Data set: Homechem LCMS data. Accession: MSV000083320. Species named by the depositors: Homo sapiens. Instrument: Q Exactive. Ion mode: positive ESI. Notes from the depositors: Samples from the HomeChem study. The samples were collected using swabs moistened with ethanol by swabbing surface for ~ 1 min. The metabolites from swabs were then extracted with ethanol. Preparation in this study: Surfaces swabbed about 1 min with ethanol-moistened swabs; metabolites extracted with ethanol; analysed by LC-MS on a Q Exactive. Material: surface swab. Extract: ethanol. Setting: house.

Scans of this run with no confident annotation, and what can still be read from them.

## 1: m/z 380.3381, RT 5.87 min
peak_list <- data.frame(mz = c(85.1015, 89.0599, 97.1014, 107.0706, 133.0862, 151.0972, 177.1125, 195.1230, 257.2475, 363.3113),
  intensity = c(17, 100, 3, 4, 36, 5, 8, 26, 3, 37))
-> [M+NH4]+ of C20H42O5; probably 3,6,9,12-Tetraoxatetracosan-1-ol, CCCCCCCCCCCCOCCOCCOCCOCCO or a near isomer. Confidence 0.83.
Ranked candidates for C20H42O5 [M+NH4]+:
  0.83 3,6,9,12-Tetraoxatetracosan-1-ol, CCCCCCCCCCCCOCCOCCOCCOCCO
  0.06 2-[2-[2-[2-(3-methylundecoxy)ethoxy]ethoxy]ethoxy]ethanol, CCCCCCCCC(C)CCOCCOCCOCCOCCO
  0.11 not listed
Peak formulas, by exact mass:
  363.3113 = C20H43O5+ loss of NH3
  195.1230 = C8H19O5+
  151.0972 = C6H15O4+
  107.0706 = C4H11O3+
  85.1015 = C6H13+

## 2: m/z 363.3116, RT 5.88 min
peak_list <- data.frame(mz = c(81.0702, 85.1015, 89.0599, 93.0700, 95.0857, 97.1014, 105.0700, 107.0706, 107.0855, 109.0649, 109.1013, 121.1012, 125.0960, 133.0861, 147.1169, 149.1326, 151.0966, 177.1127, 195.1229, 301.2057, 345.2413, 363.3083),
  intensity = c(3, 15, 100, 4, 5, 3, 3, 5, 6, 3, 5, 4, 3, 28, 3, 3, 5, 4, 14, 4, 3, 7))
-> [M+H]+ of C20H42O5; a weak lead is 3,6,9,12-Tetraoxatetracosan-1-ol, CCCCCCCCCCCCOCCOCCOCCOCCO or something close to it. Confidence 0.57.
Ranked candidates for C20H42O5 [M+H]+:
  0.30 3,6,9,12-Tetraoxatetracosan-1-ol, CCCCCCCCCCCCOCCOCCOCCOCCO
  0.03 2-[2-[2-[2-(3-methylundecoxy)ethoxy]ethoxy]ethoxy]ethanol, CCCCCCCCC(C)CCOCCOCCOCCOCCO
  0.67 not listed
Peak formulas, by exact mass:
  363.3083 = C20H43O5+ (precursor)
  195.1229 = C8H19O5+
  151.0966 = C6H15O4+
  109.1013 = C8H13+
  107.0855 = C8H11+
  107.0706 = C4H11O3+
  95.0857 = C7H11+
  85.1015 = C6H13+

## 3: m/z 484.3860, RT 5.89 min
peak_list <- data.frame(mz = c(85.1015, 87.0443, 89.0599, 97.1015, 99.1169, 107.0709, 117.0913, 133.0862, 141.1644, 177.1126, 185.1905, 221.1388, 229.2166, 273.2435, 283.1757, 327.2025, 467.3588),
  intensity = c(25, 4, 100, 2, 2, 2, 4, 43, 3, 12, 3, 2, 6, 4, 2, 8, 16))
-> [M+NH4]+ of C24H50O8; a weak lead is CCCCCCCCCCOCCOCCOCCOCCOCCOCCOCCO or something close to it. Confidence 0.66.
Ranked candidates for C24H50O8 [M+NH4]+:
  0.66 CCCCCCCCCCOCCOCCOCCOCCOCCOCCOCCO
  0.34 not listed
Peak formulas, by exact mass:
  467.3588 = C24H51O8+ loss of NH3
  327.2025 = C14H31O8+
  229.2166 = C14H29O2+
  177.1126 = C8H17O4+
  133.0862 = C6H13O3+
  117.0913 = C6H13O2+
  89.0599 = C4H9O2+
  85.1015 = C6H13+

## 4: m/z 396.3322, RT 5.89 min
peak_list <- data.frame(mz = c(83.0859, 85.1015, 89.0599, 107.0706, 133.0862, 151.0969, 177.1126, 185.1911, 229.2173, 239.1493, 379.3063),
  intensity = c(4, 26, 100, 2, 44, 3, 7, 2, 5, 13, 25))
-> [M+NH4]+ of C20H42O6; a weak lead is 2-[2-[2-[2-(2-decoxyethoxy)ethoxy]ethoxy]ethoxy]ethanol, CCCCCCCCCCOCCOCCOCCOCCOCCO or something close to it. Likely class: Organooxygen compounds. Confidence 0.51.
Ranked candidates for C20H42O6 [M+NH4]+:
  0.51 2-[2-[2-[2-(2-decoxyethoxy)ethoxy]ethoxy]ethoxy]ethanol, CCCCCCCCCCOCCOCCOCCOCCOCCO
  0.06 CCCCC(C)CCCCOCCOCCOCCOCCOCCO
  0.05 CCCCCCC(C)CCOCCOCCOCCOCCOCCO
  0.04 CC(C)CCCCCCCOCCOCCOCCOCCOCCO
  0.04 CCCCCC(C)CCCOCCOCCOCCOCCOCCO
  0.30 not listed
Peak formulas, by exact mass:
  379.3063 = C20H43O6+ loss of NH3
  239.1493 = C10H23O6+
  177.1126 = C8H17O4+
  133.0862 = C6H13O3+
  89.0599 = C4H9O2+
  85.1015 = C6H13+

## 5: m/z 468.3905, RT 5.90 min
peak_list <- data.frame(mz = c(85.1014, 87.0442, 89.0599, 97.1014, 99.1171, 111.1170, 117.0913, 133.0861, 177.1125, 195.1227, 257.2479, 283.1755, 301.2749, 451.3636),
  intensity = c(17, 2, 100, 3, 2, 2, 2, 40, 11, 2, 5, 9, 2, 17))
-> C24H54NO7+; most likely C24H50O7 as [M+NH4]+. No structure assigned. Confidence 0.82.
Ranked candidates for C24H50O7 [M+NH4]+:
  0.38 Hexaethylene glycol monododecyl ether, CCCCCCCCCCCCOCCOCCOCCOCCOCCOCCO
  0.05 CCCCCCCCCCC(C)OCCOCCOCCOCCOCCOCCO (in silico)
  0.57 not listed
Peak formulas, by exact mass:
  451.3636 = C24H51O7+ loss of NH3
  283.1755 = C12H27O7+
  257.2479 = C16H33O2+
  85.1014 = C6H13+

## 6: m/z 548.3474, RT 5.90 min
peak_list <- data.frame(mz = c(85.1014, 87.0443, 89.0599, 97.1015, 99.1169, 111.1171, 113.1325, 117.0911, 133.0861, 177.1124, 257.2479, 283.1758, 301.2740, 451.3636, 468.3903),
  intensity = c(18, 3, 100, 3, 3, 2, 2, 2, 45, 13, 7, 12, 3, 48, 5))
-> [M+NH4]+ of C24H50O10S; a weak lead is CCCCCCCCCCCCOCCOCCOCCOCCOCCOCCOS(=O)(=O)O or something close to it. Confidence 0.70.
Ranked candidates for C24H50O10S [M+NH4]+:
  0.70 CCCCCCCCCCCCOCCOCCOCCOCCOCCOCCOS(=O)(=O)O
  0.30 not listed
Peak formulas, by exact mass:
  451.3636 = C24H51O7+ loss of H3NO3S
  283.1758 = C12H27O7+
  257.2479 = C16H33O2+
  177.1124 = C8H17O4+
  133.0861 = C6H13O3+
  89.0599 = C4H9O2+
  85.1014 = C6H13+

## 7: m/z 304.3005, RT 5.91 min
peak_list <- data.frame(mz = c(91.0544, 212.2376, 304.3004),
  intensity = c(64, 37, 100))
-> [M]+ of C21H38N: Benzododecinium, CCCCCCCCCCCC[N+](C)(C)Cc1ccccc1, or an isomer much like it. Confidence 0.97.
Ranked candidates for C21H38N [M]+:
  0.97 Benzododecinium, CCCCCCCCCCCC[N+](C)(C)Cc1ccccc1
  0.03 not listed
Peak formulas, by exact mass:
  304.3004 = C21H38N+ (precursor)
  212.2376 = C14H30N+ loss of C7H8
  91.0544 = C7H7+

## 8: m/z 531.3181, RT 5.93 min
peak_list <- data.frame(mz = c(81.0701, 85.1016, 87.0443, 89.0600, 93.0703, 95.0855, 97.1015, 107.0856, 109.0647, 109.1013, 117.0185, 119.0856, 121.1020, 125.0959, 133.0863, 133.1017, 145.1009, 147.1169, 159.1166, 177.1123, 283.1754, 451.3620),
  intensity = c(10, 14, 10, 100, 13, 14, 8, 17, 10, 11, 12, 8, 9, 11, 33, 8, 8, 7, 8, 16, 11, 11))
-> Tentative composition C27H47O10+. This ion alone may not settle the call. Confidence 0.51.
Peak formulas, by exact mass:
  283.1754 = C12H27O7+
  177.1123 = C8H17O4+
  159.1166 = C12H15+
  147.1169 = C11H15+
  145.1009 = C11H13+
  133.1017 = C10H13+
  133.0863 = C6H13O3+
  125.0959 = C8H13O+
  121.1020 = C9H13+
  119.0856 = C9H11+
  117.0185 = C4H5O4+
  109.1013 = C8H13+
  109.0647 = C7H9O+
  107.0856 = C8H11+
  97.1015 = C7H13+
  95.0855 = C7H11+
  93.0703 = C7H9+
  89.0600 = C4H9O2+
  87.0443 = C4H7O2+
  85.1016 = C6H13+
  81.0701 = C6H9+
